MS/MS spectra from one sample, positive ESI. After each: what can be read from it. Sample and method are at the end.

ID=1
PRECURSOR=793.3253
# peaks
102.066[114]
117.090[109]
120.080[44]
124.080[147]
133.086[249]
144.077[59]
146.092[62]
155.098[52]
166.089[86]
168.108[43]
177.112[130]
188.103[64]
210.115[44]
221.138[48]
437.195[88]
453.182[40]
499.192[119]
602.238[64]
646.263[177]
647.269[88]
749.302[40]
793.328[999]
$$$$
Ion C44H46N6NaO7+, likely [M+Na]+ of C44H46N6O7; structure open. This ion alone may not settle the call. Estimated probability 0.73. Retention 9.5 min.
Peaks:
- 102.066 C3H8N3O+
- 117.090 C6H13O2+
- 120.080 C8H10N+
- 793.328 C44H46N6NaO7+ precursor

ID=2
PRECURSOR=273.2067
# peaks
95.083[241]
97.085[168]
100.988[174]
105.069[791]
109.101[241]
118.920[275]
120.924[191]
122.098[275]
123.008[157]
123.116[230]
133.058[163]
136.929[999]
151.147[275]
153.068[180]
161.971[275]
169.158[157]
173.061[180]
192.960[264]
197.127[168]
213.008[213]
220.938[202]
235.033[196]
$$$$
Low-mass fragments fit 122.098 C8H12N+, 109.101 C8H13+. Retention 9.6 min.

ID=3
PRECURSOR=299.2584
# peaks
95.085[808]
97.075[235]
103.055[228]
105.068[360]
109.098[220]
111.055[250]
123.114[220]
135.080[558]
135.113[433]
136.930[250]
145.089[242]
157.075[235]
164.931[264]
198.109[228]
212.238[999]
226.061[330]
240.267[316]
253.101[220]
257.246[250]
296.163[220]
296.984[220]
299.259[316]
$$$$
Tentative composition C18H35O3+. This scan alone may not settle the call. Much of the strong signal is not assigned to this ion. Retention 9.7 min.

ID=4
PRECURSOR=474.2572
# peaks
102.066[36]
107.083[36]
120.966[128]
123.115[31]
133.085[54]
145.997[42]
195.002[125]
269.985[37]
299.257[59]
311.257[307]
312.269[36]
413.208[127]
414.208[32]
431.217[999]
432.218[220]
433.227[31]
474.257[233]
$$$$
A weak lead: LPE 16:1, C21H42NO7P, [M+Na]+. Estimated probability 0.50. Retention 9.9 min.
Peaks:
- 120.966 C2H2O4P+
- 133.085 C6H13O3+
- 299.257 C18H35O3+
- 413.208 C19H35NaO6P+ loss of C2H7NO
- 431.217 C19H37NaO7P+ loss of C2H5N
- 474.257 C21H42NNaO7P+ precursor

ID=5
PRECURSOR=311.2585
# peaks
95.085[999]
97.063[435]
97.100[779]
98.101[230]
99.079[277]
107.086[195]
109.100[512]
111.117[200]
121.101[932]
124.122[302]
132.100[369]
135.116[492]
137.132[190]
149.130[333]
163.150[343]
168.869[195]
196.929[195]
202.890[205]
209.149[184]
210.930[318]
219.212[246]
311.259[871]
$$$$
Tentative composition C19H35O3+. Estimated probability 0.61. Retention 10.5 min.
Peaks:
- 95.085 C7H11+
- 97.063 C6H9O+
- 97.100 C7H13+
- 99.079 C6H11O+
- 107.086 C8H11+
- 109.100 C8H13+
- 111.117 C8H15+
- 121.101 C9H13+
- 135.116 C10H15+
- 137.132 C10H17+
- 149.130 C11H17+
- 219.212 C16H27+ loss of C3H8O3
- 311.259 C19H35O3+ precursor

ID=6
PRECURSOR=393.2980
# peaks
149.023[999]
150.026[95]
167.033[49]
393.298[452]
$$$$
Ion C22H42NaO4+, likely [M+Na]+ of C22H42O4; structure open. Retention 14.5 min.

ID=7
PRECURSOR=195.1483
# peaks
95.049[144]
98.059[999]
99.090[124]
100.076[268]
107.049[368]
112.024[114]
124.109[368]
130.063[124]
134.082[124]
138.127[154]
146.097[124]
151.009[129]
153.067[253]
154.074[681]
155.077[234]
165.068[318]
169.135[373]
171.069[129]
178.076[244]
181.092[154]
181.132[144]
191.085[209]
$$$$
Low-mass fragments fit 99.090 C5H11N2+. Retention 10.6 min.

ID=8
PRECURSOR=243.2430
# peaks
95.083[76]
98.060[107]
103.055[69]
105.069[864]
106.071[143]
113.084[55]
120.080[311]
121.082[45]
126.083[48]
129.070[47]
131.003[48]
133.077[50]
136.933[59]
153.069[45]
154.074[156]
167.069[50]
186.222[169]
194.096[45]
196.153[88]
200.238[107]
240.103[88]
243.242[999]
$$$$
Mass differences fit HNCO to 200.238. Formula candidates: C14H31N2O+ (score 0.20, explains 51%). Retention 10.7 min.

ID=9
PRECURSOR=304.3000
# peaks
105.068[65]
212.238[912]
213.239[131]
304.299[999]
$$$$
[M]+ of C21H38N; a weak lead is Benzododecinium, CCCCCCCCCCCC[N+](C)(C)Cc1ccccc1 or something close to it. This scan alone may not settle the call. Estimated probability 0.54. Retention 9.7 min.
Chance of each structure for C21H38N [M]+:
- Benzododecinium, CCCCCCCCCCCC[N+](C)(C)Cc1ccccc1 (0.54)
- other (0.46)
Peaks:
- 105.068 C8H9+
- 212.238 C14H30N+ loss of C7H8
- 304.299 C21H38N+ precursor

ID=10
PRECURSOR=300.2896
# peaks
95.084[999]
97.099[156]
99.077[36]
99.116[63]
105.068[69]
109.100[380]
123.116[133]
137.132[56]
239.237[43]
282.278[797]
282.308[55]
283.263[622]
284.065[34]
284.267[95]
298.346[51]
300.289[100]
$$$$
Likely Palmitoylethanolamide, CCCCCCCCCCCCCCCC(=O)NCCO or a close isomer (C18H37NO2, [M+H]+). Estimated probability 0.71. Retention 12.0 min.
Chance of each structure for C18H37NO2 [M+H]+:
- Palmitoylethanolamide, CCCCCCCCCCCCCCCC(=O)NCCO (0.71)
- N-(3-hydroxypropyl)pentadecanamide, CCCCCCCCCCCCCCC(=O)NCCCO (0.16)
- other (0.13)
Peaks:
- 95.084 C7H11+
- 97.099 C7H13+
- 99.116 C7H15+
- 105.068 C8H9+
- 109.100 C8H13+
- 123.116 C9H15+
- 137.132 C10H17+
- 239.237 C16H31O+ loss of C2H7NO
- 282.278 C18H36NO+ loss of H2O
- 283.263 C18H35O2+ loss of NH3
- 300.289 C18H38NO2+ precursor

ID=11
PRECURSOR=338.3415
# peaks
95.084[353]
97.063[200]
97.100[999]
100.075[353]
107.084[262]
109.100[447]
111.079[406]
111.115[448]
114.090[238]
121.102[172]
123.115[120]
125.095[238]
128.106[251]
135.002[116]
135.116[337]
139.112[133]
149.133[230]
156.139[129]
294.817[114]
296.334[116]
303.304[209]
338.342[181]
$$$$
Ion C22H44NO+, likely [M+H]+ of C22H43NO; structure open. Estimated probability 0.90. Retention 14.5 min.
Peaks:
- 95.084 C7H11+
- 97.063 C6H9O+
- 97.100 C7H13+
- 100.075 C5H10NO+
- 107.084 C8H11+
- 109.100 C8H13+
- 111.079 C7H11O+
- 111.115 C8H15+
- 114.090 C6H12NO+
- 121.102 C9H13+
- 123.115 C9H15+
- 125.095 C8H13O+
- 128.106 C7H14NO+
- 135.116 C10H15+
- 139.112 C9H15O+
- 149.133 C11H17+
- 156.139 C9H18NO+
- 303.304 C22H39+ loss of H2O + NH3
- 338.342 C22H44NO+ precursor

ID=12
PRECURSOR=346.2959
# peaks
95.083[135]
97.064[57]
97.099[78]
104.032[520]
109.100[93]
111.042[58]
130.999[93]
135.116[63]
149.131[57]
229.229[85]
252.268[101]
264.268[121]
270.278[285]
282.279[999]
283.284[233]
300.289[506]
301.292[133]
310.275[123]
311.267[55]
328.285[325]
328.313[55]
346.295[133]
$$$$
Mass differences fit H2O to 328.285, 2 H2O to 310.275, CH2O2 to 300.289, CH2O2 + H2O to 282.279. Formula candidates: C19H40NO4+ (score 0.80, explains 85%). The first would be C19H39NO4 as [M+H]+. Assuming C19H40NO4+: peaks explained: 328.285 C19H38NO3+, 310.275 C19H36NO2+, 300.289 C18H38NO2+, 282.279 C18H36NO+, 270.278 C17H36NO+, 264.268 C18H34N+, 252.268 C17H34N+, 149.131 C11H17+, 135.116 C10H15+, 111.042 C6H7O2+, 109.100 C8H13+, 104.032 C3H6NO3+, 97.099 C7H13+, 97.064 C6H9O+, 95.083 C7H11+. Retention 9.8 min.

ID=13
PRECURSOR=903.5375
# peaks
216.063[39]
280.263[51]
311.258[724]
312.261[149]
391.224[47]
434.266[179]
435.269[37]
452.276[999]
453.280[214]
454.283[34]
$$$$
Tentative composition C42H85N2O14P2+. Estimated probability 0.82. Retention 9.9 min.
Peaks:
- 280.263 C18H34NO+

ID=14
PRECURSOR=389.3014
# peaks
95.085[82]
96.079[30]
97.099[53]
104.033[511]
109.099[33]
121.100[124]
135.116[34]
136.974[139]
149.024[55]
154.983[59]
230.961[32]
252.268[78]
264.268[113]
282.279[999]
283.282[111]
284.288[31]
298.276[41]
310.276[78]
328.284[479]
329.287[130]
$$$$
Low-mass fragments fit 104.033 C3H6NO3+, 97.099 C7H13+. Retention 9.7 min.

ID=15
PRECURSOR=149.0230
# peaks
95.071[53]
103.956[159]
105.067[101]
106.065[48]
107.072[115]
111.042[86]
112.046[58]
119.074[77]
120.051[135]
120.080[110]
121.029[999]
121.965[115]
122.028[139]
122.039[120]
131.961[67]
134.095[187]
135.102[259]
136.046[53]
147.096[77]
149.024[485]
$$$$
Mass differences fit CO to 121.029. Formula candidates: C8H5O3+ (score 0.10, explains 15%). Retention 14.5 min.

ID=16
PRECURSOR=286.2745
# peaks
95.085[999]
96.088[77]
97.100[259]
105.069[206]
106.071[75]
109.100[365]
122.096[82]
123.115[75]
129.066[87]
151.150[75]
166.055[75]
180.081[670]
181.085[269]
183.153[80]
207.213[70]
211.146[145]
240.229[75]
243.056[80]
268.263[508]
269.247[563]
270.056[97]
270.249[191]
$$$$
Tentative composition C17H36NO2+. Estimated probability 0.65. Retention 11.2 min.
Peaks:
- 95.085 C7H11+
- 97.100 C7H13+
- 105.069 C8H9+
- 109.100 C8H13+
- 122.096 C8H12N+
- 123.115 C9H15+
- 240.229 C15H30NO+ loss of C2H6O
- 268.263 C17H34NO+ loss of H2O
- 269.247 C17H33O2+ loss of NH3

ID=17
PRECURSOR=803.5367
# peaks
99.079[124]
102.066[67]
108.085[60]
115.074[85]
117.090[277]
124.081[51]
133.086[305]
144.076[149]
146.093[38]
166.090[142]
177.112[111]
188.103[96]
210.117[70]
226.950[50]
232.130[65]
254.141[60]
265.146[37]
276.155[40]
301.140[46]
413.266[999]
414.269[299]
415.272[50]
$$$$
Tentative composition C48H76NaO8+. This scan alone may not settle the call. Estimated probability 0.67. Retention 14.5 min.
Peaks:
- 99.079 C6H11O+
- 115.074 C6H11O2+
- 117.090 C6H13O2+

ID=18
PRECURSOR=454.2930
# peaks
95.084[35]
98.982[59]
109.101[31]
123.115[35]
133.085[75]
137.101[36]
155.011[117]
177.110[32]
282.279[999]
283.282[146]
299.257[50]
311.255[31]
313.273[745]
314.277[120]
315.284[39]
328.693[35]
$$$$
Likely the lipid LPE 16:0 (C21H44NO7P, [M+H]+). Estimated probability 0.81. Retention 10.7 min.
Peaks:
- 133.085 C6H13O3+
- 282.279 C18H36NO+
- 299.257 C18H35O3+
- 313.273 C19H37O3+

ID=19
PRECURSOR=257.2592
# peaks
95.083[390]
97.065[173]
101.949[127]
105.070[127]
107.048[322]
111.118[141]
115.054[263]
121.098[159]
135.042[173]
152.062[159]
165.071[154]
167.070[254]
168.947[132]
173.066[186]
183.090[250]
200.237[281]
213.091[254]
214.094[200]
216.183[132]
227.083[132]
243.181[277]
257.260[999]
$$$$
Tentative composition C15H33N2O+. This scan alone may not settle the call. Much of the strong signal is not assigned to this ion. Retention 11.2 min.

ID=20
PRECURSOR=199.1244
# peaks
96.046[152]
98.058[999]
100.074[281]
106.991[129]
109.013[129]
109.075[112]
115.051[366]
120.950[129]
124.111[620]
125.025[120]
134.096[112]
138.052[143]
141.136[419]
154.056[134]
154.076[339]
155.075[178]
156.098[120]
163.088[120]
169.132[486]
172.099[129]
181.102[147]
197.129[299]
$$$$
Low-mass fragments fit 141.136 C8H17N2+. Retention 10.4 min.

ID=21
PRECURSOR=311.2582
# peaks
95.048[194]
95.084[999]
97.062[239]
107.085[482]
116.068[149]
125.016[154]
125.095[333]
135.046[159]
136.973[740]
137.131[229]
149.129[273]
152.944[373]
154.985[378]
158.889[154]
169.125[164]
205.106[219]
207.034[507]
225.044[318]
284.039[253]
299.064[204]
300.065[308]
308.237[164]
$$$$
Tentative composition C19H35O3+. This scan alone may not settle the call. Much of the strong signal is not assigned to this ion. Retention 9.6 min.

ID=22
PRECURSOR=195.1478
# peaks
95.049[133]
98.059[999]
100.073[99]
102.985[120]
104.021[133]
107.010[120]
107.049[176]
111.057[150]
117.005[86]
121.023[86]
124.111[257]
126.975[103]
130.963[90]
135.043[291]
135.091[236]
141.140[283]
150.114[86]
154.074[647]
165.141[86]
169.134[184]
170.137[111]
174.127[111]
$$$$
Tentative composition C11H19N2O+. Retention 11.2 min.

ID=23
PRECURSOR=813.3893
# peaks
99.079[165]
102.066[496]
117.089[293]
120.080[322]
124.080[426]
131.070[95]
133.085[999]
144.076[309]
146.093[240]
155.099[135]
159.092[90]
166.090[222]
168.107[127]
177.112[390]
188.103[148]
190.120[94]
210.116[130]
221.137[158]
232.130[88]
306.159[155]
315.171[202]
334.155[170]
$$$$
Tentative composition C47H53N6O7+. Estimated probability 0.56. Retention 10.3 min.
Peaks:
- 102.066 C3H8N3O+
- 120.080 C8H10N+
- 131.070 C6H11O3+
- 144.076 C5H10N3O2+
- 159.092 C10H11N2+
- 210.116 C5H16N5O4+
- 306.159 C19H20N3O+

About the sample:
Source: Photorhabdus or Xenorhabdus
Acquired on: impact
Preparation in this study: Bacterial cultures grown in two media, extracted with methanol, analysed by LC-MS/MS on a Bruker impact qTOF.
Material: bacterial culture extract
Extract: methanol
Method: Bruker impact qTOF LC-MS/MS
Project: PhotoXeno Thai screen
